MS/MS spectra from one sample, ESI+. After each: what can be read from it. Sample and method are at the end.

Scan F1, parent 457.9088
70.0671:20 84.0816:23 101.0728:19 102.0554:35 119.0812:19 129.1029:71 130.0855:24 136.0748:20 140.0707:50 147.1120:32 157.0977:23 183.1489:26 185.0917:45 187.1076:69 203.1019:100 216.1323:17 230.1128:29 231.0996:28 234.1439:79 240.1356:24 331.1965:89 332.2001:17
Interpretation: Fragments with one fitting formula: 140.0707 C7H10NO2+, 119.0812 C4H11N2O2+, 102.0554 C4H8NO2+. No confident formula. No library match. Observed at 2.3 min.

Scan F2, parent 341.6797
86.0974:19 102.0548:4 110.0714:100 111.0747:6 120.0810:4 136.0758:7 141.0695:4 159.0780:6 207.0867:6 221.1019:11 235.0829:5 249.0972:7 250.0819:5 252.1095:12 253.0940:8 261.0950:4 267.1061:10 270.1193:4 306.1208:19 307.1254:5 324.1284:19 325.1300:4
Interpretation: Fragments with one fitting formula: 136.0758 C8H10NO+, 110.0714 C5H8N3+. Often a marker: 110.0714 (histidine immonium); isomers are possible. No confident formula. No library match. Observed at 2.4 min.

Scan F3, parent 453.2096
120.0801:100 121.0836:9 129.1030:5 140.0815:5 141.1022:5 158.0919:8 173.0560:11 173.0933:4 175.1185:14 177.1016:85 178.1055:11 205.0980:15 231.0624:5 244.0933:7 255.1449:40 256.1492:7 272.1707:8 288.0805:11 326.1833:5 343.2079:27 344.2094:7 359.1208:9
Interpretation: Fragments with one fitting formula: 173.0560 C6H9N2O4+, 158.0919 C6H12N3O2+, 140.0815 C6H10N3O+. Tentative formulas, best first: C19H29N6O7+ (score 0.11, explains 92%). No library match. Observed at 2.4 min.

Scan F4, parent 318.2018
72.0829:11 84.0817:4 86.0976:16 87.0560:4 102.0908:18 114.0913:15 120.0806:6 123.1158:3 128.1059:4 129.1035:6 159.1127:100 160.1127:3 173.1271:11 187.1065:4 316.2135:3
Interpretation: Ion C14H28N3O5+, likely [M+H]+ of C14H27N3O5; structure open. Class: Carboxylic acids and derivatives. This scan alone may not settle the call. Observed at 2.4 min.
Chance of each structure for C14H27N3O5 [M+H]+: Ser-Val-Leu, CC(C)CC(NC(=O)C(NC(=O)C(N)CO)C(C)C)C(=O)O, p=0.06; Ser-Val-Ile, CCC(C)C(NC(=O)C(NC(=O)C(N)CO)C(C)C)C(=O)O, p=0.04; something else, p=0.90
Annotated peaks: 84.0817: C5H10N+; 102.0908: C5H12NO+; 114.0913: C6H12NO+; 159.1127: C7H15N2O2+

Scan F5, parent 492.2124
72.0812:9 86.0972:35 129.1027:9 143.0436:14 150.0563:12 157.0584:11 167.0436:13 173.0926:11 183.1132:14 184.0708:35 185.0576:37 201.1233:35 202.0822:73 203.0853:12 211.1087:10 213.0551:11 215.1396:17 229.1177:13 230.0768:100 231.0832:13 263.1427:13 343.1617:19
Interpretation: Fragments with one fitting formula: 72.0812 C4H10N+. No confident formula. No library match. Observed at 2.5 min.

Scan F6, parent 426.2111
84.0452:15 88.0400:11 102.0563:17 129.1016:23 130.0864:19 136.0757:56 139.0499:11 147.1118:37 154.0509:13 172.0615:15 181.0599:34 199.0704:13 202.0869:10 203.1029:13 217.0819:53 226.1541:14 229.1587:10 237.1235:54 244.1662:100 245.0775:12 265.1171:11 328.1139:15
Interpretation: Fragments with one fitting formula: 172.0615 C8H6N5+, 139.0499 C6H7N2O2+, 136.0757 C8H10NO+, 130.0864 C6H12NO2+. Often a marker: 136.0757 (tyrosine immonium); isomers are possible. No confident formula. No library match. Observed at 2.5 min.

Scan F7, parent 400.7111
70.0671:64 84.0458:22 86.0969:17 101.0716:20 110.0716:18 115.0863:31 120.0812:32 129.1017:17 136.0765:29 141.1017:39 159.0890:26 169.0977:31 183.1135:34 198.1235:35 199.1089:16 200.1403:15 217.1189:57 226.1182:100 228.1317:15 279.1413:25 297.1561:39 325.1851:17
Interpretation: Fragments with one fitting formula: 115.0863 C5H11N2O+, 101.0716 C4H9N2O+, 86.0969 C5H12N+. Often a marker: 86.0969 (leucine or isoleucine immonium); isomers are possible. No confident formula. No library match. Observed at 2.5 min.

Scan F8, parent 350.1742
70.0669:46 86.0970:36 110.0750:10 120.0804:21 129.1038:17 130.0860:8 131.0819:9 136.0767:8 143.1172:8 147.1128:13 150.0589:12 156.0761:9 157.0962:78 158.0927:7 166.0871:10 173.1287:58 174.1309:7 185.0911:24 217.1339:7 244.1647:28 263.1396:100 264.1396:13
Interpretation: Tentative composition C14H28N3O5S+. This scan alone may not settle the call. Observed at 2.5 min.
Chance of each structure for C14H27N3O5S [M+H]+: Ser-Met-Leu, CSCCC(NC(=O)C(N)CO)C(=O)NC(CC(C)C)C(=O)O, p=0.07; Ser-Met-Ile, CCC(C)C(NC(=O)C(CCSC)NC(=O)C(N)CO)C(=O)O, p=0.03; something else, p=0.90
Annotated peaks: 86.0970: C5H12N+; 130.0860: C6H12NO2+; 131.0819: C5H11N2O2+; 143.1172: C7H15N2O+; 147.1128: C6H15N2O2+; 150.0589: C5H12NO2S+; 156.0761: C6H10N3O2+; 157.0962: C7H13N2O2+; 158.0927: C6H12N3O2+; 166.0871: C9H12NO2+; 173.1287: C8H17N2O2+; 185.0911: C8H13N2O3+; 217.1339: C13H17N2O+; 244.1647: C11H22N3O3+; 263.1396: C14H19N2O3+

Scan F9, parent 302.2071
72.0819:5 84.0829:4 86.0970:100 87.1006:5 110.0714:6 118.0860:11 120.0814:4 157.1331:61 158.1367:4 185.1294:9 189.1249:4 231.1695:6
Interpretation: Tentatively Ala-Ile-Val, CCC(C)C(NC(=O)C(C)N)C(=O)NC(C(=O)O)C(C)C or a related isomer (C14H27N3O4, [M+H]+). Observed at 2.5 min.
Chance of each structure for C14H27N3O4 [M+H]+: Ala-Ile-Val, CCC(C)C(NC(=O)C(C)N)C(=O)NC(C(=O)O)C(C)C, p=0.57; Ala-Leu-Val, CC(C)CC(NC(=O)C(C)N)C(=O)NC(C(=O)O)C(C)C, p=0.06; something else, p=0.37
Annotated peaks: 86.0970: C5H12N+; 110.0714: C5H8N3+; 118.0860: C5H12NO2+; 157.1331: C8H17N2O+; 231.1695: C11H23N2O3+

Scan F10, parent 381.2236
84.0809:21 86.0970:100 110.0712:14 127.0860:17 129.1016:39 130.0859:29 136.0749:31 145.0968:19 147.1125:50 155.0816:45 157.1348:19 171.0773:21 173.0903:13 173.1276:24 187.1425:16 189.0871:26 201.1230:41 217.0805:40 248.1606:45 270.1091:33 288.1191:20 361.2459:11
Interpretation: Fragments with one fitting formula: 155.0816 C7H11N2O2+, 147.1125 C6H15N2O2+, 145.0968 C6H13N2O2+, 110.0712 C5H8N3+, 86.0970 C5H12N+, 84.0809 C5H10N+. Often a marker: 86.0970 (leucine or isoleucine immonium), 84.0809 (lysine or pipecolate immonium); isomers are possible. Tentative formulas, best first: C16H33N2O8+ (score 0.09, explains 64%). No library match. Observed at 2.6 min.

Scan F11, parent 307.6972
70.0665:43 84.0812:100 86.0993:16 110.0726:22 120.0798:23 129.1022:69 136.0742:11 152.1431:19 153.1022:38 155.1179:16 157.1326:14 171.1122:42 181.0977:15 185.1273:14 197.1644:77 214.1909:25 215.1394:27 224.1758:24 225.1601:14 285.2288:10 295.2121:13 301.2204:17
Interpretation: Fragments with one fitting formula: 84.0812 C5H10N+. Often a marker: 84.0812 (lysine or pipecolate immonium); isomers are possible. No confident formula. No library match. Observed at 2.6 min.

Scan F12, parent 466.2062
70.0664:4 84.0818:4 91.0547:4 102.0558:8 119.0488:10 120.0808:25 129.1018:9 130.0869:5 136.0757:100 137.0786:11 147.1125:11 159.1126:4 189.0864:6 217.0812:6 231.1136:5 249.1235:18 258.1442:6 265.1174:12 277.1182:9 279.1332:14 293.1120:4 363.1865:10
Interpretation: Fragments with one fitting formula: 147.1125 C6H15N2O2+, 136.0757 C8H10NO+. Often a marker: 136.0757 (tyrosine immonium); isomers are possible. No confident formula. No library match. Observed at 2.6 min.

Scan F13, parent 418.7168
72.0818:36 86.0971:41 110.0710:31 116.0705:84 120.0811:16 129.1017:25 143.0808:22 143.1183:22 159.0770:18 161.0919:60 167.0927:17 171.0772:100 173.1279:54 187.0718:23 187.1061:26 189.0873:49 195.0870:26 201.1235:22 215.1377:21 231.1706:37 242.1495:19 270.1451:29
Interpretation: Fragments with one fitting formula: 167.0927 C7H11N4O+, 161.0919 C6H13N2O3+, 143.1183 C7H15N2O+, 143.0808 C6H11N2O2+, 116.0705 C5H10NO2+, 110.0710 C5H8N3+, 86.0971 C5H12N+. Often a marker: 110.0710 (histidine immonium), 86.0971 (leucine or isoleucine immonium); isomers are possible. No confident formula. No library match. Observed at 2.6 min.

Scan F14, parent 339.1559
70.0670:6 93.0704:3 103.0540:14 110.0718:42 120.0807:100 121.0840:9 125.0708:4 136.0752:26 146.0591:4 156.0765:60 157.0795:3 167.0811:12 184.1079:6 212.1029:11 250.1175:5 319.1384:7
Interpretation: Fragments with one fitting formula: 156.0765 C6H10N3O2+, 103.0540 C8H7+. Tentative formulas, best first: C17H19N6O2+ (score 0.11, explains 75%). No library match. Observed at 2.6 min.

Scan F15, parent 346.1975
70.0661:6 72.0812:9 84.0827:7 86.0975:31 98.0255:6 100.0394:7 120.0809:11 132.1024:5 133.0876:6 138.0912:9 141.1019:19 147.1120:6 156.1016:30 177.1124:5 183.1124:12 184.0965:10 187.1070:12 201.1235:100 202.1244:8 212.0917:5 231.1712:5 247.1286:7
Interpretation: Ion C15H28N3O6+, likely [M+H]+ of C15H27N3O6; structure open. This scan alone may not settle the call. Observed at 2.6 min.
Annotated peaks: 72.0812: C4H10N+; 100.0394: C4H6NO2+; 132.1024: C6H14NO2+; 138.0912: C8H12NO+; 141.1019: C7H13N2O+; 147.1120: C6H15N2O2+; 156.1016: C8H14NO2+; 177.1124: C8H17O4+; 183.1124: C9H15N2O2+; 184.0965: C9H14NO3+; 187.1070: C8H15N2O3+; 201.1235: C9H17N2O3+; 212.0917: C10H14NO4+; 247.1286: C10H19N2O5+

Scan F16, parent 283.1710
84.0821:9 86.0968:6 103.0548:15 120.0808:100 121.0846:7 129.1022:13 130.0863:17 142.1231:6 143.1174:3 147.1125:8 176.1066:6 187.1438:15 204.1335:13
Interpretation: Fragments with one fitting formula: 103.0548 C8H7+, 86.0968 C5H12N+. No confident formula. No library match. Observed at 2.7 min.

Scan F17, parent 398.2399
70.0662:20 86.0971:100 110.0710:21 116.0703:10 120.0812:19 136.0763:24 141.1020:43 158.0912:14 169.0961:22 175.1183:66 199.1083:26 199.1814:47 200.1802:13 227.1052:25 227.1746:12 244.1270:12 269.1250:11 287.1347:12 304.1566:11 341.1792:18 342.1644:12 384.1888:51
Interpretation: Fragments with one fitting formula: 141.1020 C7H13N2O+, 136.0763 C8H10NO+, 116.0703 C5H10NO2+, 110.0710 C5H8N3+. Often a marker: 136.0763 (tyrosine immonium), 110.0710 (histidine immonium); isomers are possible. No confident formula. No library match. Observed at 2.7 min.

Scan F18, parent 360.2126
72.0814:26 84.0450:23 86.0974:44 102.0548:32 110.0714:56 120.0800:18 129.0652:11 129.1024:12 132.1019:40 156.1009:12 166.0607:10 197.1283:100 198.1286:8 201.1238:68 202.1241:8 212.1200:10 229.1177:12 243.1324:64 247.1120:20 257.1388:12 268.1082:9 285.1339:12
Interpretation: Tentatively Glu-Leu-Val, CC(C)CC(NC(=O)C(N)CCC(=O)O)C(=O)NC(C(=O)O)C(C)C or a related isomer (C16H29N3O6, [M+H]+). Observed at 2.7 min.
Chance of each structure for C16H29N3O6 [M+H]+: Val-Glu-Leu, CC(C)CC(NC(=O)C(CCC(=O)O)NC(=O)C(N)C(C)C)C(=O)O, p=0.11; Glu-Leu-Val, CC(C)CC(NC(=O)C(N)CCC(=O)O)C(=O)NC(C(=O)O)C(C)C, p=0.06; Val-Glu-Ile, CCC(C)C(NC(=O)C(CCC(=O)O)NC(=O)C(N)C(C)C)C(=O)O, p=0.06; Glu-Val-Leu, CC(C)CC(NC(=O)C(NC(=O)C(N)CCC(=O)O)C(C)C)C(=O)O, p=0.04; Glu-Ile-Val, CCC(C)C(NC(=O)C(N)CCC(=O)O)C(=O)NC(C(=O)O)C(C)C, p=0.03; something else, p=0.70
Annotated peaks: 72.0814: C4H10N+; 84.0450: C4H6NO+; 86.0974: C5H12N+; 102.0548: C4H8NO2+; 110.0714: C5H8N3+; 129.0652: C5H9N2O2+; 132.1019: C6H14NO2+; 156.1009: C8H14NO2+; 166.0607: C7H8N3O2+; 197.1283: C10H17N2O2+; 198.1286: C14H16N+; 201.1238: C9H17N2O3+; 212.1200: C15H16O+•; 229.1177: C10H17N2O4+; 257.1388: C13H21O5+; 285.1339: C14H21O6+

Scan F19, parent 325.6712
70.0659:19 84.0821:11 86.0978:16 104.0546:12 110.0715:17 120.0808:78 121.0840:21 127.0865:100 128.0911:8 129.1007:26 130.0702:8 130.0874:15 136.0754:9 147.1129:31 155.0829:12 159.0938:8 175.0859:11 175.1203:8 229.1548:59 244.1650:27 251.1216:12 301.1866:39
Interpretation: Fragments with one fitting formula: 110.0715 C5H8N3+. Often a marker: 110.0715 (histidine immonium); isomers are possible. No confident formula. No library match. Observed at 2.7 min.

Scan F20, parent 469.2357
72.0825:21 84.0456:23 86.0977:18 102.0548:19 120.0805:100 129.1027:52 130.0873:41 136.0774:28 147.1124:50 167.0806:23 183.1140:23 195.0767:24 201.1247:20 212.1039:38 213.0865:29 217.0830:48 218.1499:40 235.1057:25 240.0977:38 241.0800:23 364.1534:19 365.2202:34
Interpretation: Fragments with one fitting formula: 147.1124 C6H15N2O2+, 102.0548 C4H8NO2+. No confident formula. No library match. Observed at 2.7 min.

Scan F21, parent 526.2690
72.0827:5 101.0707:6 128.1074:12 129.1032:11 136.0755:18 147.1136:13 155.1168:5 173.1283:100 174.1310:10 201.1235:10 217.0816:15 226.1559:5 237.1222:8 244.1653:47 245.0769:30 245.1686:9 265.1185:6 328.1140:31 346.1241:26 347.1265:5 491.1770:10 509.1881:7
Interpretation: Fragments with one fitting formula: 173.1283 C8H17N2O2+, 136.0755 C8H10NO+, 128.1074 C7H14NO+, 101.0707 C4H9N2O+. Often a marker: 136.0755 (tyrosine immonium); isomers are possible. No confident formula. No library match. Observed at 2.8 min.

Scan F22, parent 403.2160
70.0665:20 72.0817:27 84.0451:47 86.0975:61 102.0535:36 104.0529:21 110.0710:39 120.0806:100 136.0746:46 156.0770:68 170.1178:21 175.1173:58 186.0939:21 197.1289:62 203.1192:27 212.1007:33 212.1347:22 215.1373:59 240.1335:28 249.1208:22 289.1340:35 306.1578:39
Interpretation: Fragments with one fitting formula: 170.1178 C9H16NO2+, 156.0770 C6H10N3O2+, 110.0710 C5H8N3+. Often a marker: 110.0710 (histidine immonium); isomers are possible. No confident formula. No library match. Observed at 2.8 min.

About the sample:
Sample origin: Mus musculus
Instrument: impact
Study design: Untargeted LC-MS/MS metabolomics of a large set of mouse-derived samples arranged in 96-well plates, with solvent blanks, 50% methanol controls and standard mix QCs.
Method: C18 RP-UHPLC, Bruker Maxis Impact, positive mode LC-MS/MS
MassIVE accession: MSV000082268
